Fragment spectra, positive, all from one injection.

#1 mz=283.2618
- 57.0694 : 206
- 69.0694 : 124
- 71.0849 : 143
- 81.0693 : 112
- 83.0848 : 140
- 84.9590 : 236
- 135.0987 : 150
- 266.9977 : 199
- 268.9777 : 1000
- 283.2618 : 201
Ion formula probably C18H35O2+. Eluted at 3.7 min.

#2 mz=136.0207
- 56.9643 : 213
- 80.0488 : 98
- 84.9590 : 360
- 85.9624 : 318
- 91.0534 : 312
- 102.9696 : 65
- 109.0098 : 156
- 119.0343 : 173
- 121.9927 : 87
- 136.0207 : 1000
Ion formula probably C7H6NS+. The call may need more than this one scan. Eluted at 3.7 min.

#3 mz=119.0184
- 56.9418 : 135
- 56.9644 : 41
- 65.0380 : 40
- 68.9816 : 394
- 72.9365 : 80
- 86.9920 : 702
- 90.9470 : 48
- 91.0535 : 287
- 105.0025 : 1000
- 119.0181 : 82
Reads as magnesium adduct ion (MgC2H7O4+). Eluted at 3.7 min.

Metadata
Instrument: Orbitrap Fusion Lumos
Study design: Reference plasma materials (RM 8231 Frozen Human Plasma Suite and SRM 1950) were analysed by LC-MS metabolomics for quality assurance. The suite has several plasma materials measured in replicate, with experimental blanks.
Sample: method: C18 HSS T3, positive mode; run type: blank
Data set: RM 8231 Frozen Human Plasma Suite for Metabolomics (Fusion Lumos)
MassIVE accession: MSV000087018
